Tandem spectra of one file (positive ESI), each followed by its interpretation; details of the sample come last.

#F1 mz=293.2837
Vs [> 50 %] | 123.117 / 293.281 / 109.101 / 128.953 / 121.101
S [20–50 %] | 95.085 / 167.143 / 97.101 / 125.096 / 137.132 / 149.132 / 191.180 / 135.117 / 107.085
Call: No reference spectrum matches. No confident formula. By mass alone: 167.143 C11H19O+, 149.132 C11H17+, 137.132 C10H17+, 135.117 C10H15+, 125.096 C8H13O+, 123.117 C9H15+, 121.101 C9H13+, 109.101 C8H13+, 107.085 C8H11+, 97.101 C7H13+, 95.085 C7H11+. Retention 28.3 min.

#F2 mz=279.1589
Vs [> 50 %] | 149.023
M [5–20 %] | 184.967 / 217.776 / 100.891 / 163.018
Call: Ion C16H23O4+, likely [M+H]+ of C16H22O4; structure open. Likely class: Benzene and substituted derivatives. Estimated probability 0.78. Retention 28.3 min.
Possible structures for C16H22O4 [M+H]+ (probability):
Diisobutyl phthalate, CC(C)COC(=O)c1ccccc1C(=O)OCC(C)C, p=0.30
Octyl hydrogen phthalate, CCCCCCCCOC(=O)c1ccccc1C(=O)O, p=0.06
Dibutyl phthalate, CCCCOC(=O)c1ccccc1C(=O)OCCCC, p=0.06
other, p=0.58
Peak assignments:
149.023 = C8H5O3+

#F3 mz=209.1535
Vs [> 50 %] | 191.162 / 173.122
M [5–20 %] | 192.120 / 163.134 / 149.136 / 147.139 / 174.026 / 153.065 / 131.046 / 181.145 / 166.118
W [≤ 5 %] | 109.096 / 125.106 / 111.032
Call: Composition C13H21O2+; not identified further. This scan alone may not settle the call. Much of the strong signal is not assigned to this ion. Retention 27.0 min.

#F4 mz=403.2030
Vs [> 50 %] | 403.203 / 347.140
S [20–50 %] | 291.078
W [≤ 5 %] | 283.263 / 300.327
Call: Best ion formula, uncertain: C23H32O4P+. Estimated probability 0.60. Retention 27.4 min.
Possible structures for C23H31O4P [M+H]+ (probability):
Cc1cc2c(c(C(C)(C)C)c1)OP(=O)(O)Oc1c(cc(C)cc1C(C)(C)C)C2, p=0.16
other, p=0.84
Peak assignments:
403.203 = precursor
347.140 = C19H24O4P+ (C4H8 lost)
291.078 = C15H16O4P+

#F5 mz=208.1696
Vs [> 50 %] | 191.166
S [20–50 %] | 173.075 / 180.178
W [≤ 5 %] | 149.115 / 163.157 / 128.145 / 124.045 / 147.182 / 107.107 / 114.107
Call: Best ion formula, uncertain: C13H22NO+. Estimated probability 0.74. Retention 27.1 min.
Peak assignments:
191.166 = C13H21N+•

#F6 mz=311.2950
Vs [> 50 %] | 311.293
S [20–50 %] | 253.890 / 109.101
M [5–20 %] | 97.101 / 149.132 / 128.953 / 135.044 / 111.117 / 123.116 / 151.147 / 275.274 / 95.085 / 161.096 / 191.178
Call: Ion C20H39O2+, likely [M+H]+ of C20H38O2; structure open. Estimated probability 0.70. Retention 26.4 min.
Peak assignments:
311.293 = precursor
275.274 = C20H35+ (2 H2O lost)
151.147 = C11H19+
149.132 = C11H17+
123.116 = C9H15+
111.117 = C8H15+
109.101 = C8H13+
97.101 = C7H13+
95.085 = C7H11+

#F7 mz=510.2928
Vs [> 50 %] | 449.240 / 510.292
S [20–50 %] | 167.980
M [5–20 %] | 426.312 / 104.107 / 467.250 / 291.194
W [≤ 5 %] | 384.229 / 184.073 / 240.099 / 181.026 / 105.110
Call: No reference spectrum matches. Candidate ion formulas, none certain: C27H41N3NaO5+ (score 0.08, explains 97%). By mass alone: 104.107 C5H14NO+. Retention 27.6 min.

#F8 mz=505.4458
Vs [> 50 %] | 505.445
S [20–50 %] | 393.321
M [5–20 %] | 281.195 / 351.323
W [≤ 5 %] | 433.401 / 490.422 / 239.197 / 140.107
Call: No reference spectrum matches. Candidate ion formulas, none certain: C29H61O6+ (score 0.30, explains 67%). Retention 29.1 min.

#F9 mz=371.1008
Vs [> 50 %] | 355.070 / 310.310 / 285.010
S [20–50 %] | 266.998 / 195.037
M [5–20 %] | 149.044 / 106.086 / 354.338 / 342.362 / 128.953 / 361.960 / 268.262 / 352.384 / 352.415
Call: Likely siloxane background ion. Estimated probability 0.95. Retention 28.4 min.

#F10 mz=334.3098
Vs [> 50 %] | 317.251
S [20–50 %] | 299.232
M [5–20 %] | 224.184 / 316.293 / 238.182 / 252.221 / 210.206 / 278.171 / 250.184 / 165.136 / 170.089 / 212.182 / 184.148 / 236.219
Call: Composition C22H40NO+; not identified further. This scan alone may not settle the call. Much of the strong signal is not assigned to this ion. Retention 28.6 min.

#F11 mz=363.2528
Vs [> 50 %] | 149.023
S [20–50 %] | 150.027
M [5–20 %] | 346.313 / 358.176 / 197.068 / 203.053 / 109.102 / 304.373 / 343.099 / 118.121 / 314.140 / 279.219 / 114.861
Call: [M+H]+ of C22H34O4; a weak lead is Diheptyl phthalate, CCCCCCCOC(=O)c1ccccc1C(=O)OCCCCCCC or something close to it. Retention 27.6 min.

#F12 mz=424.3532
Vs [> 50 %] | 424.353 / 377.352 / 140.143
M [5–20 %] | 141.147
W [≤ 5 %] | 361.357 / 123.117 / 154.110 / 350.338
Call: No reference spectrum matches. Candidate ion formulas, none certain: C24H46N3O3+ (score 0.75, explains 85%). If right, neutral C24H45N3O3, [M+H]+. By mass alone: 140.143 C9H18N+. Retention 29.4 min.

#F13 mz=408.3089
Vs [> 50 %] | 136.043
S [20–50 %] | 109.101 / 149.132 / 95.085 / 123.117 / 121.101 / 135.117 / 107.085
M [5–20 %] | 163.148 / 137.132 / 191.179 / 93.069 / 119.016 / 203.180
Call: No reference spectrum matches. No confident formula. By mass alone: 163.148 C12H19+, 149.132 C11H17+, 137.132 C10H17+, 135.117 C10H15+, 123.117 C9H15+, 121.101 C9H13+, 109.101 C8H13+, 107.085 C8H11+, 95.085 C7H11+, 93.069 C7H9+. Retention 28.7 min.

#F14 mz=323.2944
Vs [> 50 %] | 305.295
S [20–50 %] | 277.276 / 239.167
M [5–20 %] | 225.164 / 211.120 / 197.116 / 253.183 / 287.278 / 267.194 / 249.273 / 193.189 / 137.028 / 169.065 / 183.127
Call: Composition C21H39O2+; not identified further. This scan alone may not settle the call. Much of the strong signal is not assigned to this ion. Retention 29.1 min.

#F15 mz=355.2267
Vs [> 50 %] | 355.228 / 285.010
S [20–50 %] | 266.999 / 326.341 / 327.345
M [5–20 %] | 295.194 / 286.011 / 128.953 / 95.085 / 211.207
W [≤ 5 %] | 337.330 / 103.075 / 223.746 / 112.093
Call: Likely siloxane background ion. Estimated probability 0.95. Retention 26.4 min.

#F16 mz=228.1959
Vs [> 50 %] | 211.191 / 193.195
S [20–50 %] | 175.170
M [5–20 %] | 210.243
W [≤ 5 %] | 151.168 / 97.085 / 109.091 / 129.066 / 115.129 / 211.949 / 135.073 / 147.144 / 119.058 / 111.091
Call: Composition C13H26NO2+; not identified further. This scan alone may not settle the call. Much of the strong signal is not assigned to this ion. Retention 28.6 min.

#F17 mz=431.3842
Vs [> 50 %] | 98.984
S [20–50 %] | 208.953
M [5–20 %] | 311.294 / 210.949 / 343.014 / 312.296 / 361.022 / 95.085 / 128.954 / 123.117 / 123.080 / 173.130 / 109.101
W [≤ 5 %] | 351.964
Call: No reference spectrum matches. No confident formula. By mass alone: 123.117 C9H15+, 123.080 C8H11O+, 109.101 C8H13+, 95.085 C7H11+. Retention 26.8 min.

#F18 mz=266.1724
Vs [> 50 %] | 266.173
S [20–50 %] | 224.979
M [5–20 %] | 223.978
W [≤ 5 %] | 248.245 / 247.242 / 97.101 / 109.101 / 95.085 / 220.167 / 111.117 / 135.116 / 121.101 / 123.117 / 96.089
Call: Best ion formula, uncertain: C13H25NNaO3+. This ion alone may not settle the call. Retention 27.2 min.

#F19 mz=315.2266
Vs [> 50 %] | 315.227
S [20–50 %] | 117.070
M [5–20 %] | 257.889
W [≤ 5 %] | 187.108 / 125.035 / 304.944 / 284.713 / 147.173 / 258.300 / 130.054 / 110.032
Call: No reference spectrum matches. No confident formula. Retention 29.1 min.

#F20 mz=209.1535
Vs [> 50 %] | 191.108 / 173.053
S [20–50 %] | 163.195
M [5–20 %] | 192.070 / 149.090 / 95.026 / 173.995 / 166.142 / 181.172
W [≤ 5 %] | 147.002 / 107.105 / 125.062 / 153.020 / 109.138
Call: Composition C13H21O2+; not identified further. This scan alone may not settle the call. Much of the strong signal is not assigned to this ion. Retention 28.8 min.

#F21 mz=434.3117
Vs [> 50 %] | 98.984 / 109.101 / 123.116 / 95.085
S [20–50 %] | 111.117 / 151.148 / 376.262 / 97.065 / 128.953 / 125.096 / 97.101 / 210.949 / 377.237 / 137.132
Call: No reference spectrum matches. No confident formula. By mass alone: 151.148 C11H19+, 137.132 C10H17+, 125.096 C8H13O+, 123.116 C9H15+, 111.117 C8H15+, 109.101 C8H13+, 97.101 C7H13+, 97.065 C6H9O+, 95.085 C7H11+. Retention 28.0 min.

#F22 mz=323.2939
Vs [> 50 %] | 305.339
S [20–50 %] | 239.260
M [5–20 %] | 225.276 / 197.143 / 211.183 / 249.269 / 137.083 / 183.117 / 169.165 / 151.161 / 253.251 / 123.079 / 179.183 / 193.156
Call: Composition C21H39O2+; not identified further. This scan alone may not settle the call. Much of the strong signal is not assigned to this ion. Retention 28.1 min.

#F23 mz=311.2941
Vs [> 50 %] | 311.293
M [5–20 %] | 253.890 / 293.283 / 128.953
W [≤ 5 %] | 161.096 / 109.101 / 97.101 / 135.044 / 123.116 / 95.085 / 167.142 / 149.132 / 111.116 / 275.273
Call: Ion C20H39O2+, likely [M+H]+ of C20H38O2; structure open. Estimated probability 0.73. Retention 28.3 min.
Peak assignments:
311.293 = precursor
293.283 = C20H37O+ (H2O lost)
275.273 = C20H35+ (2 H2O lost)
167.142 = C11H19O+
149.132 = C11H17+
123.116 = C9H15+
111.116 = C8H15+
109.101 = C8H13+
97.101 = C7H13+
95.085 = C7H11+

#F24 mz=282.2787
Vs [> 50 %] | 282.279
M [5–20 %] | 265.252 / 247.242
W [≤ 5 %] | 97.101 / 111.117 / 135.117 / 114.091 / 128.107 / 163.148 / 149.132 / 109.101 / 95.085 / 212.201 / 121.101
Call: Tentatively the lipid FA 18:1 amide (C18H35NO, [M+H]+). Estimated probability 0.60. Retention 26.5 min.
Peak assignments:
282.279 = precursor
265.252 = C18H33O+ (NH3 lost)
247.242 = C18H31+ (H2O + NH3 lost)
212.201 = C13H26NO+ (C5H10 lost)
149.132 = C11H17+
135.117 = C10H15+
128.107 = C7H14NO+
121.101 = C9H13+
114.091 = C6H12NO+
111.117 = C8H15+
109.101 = C8H13+
97.101 = C7H13+
95.085 = C7H11+

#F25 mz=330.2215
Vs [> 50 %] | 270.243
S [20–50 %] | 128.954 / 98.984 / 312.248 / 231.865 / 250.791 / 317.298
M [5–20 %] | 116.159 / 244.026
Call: Best ion formula, uncertain: C24H28N+. Retention 27.7 min.

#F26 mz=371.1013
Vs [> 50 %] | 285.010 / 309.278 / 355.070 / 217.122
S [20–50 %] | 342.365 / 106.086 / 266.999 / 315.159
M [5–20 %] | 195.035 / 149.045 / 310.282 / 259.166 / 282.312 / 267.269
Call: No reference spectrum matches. No confident formula. By mass alone: 106.086 C4H12NO2+. Retention 26.6 min.

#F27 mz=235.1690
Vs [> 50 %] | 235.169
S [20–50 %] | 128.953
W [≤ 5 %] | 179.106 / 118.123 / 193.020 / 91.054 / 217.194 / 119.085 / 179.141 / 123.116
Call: Best ion formula, uncertain: C15H23O2+. This spectrum alone may not be enough to confirm it. Retention 26.8 min.

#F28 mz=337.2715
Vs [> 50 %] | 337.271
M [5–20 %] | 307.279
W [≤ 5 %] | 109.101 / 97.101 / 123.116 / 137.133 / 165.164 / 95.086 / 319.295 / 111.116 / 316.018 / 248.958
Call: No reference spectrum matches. No confident formula. By mass alone: 137.133 C10H17+, 123.116 C9H15+, 111.116 C8H15+, 109.101 C8H13+, 97.101 C7H13+, 95.086 C7H11+. Retention 29.3 min.

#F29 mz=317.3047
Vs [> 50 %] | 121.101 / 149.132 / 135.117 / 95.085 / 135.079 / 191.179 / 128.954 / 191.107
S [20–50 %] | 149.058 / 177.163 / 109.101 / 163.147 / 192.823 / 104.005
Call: Best ion formula, uncertain: C19H41O3+. Estimated probability 0.76. Retention 29.3 min.
Peak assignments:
163.147 = C12H19+
149.132 = C11H17+
135.117 = C10H15+
121.101 = C9H13+
109.101 = C8H13+
95.085 = C7H11+

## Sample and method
Organism: Homo sapiens
Instrument: LTQ Orbitrap Velos
This injection: material: primary lung fibroblasts; treatment: mock infection (no virus); method: lipidomics LC-MS/MS, positive mode, HSS T3, LTQ Orbitrap Velos; time: 0 h
Title: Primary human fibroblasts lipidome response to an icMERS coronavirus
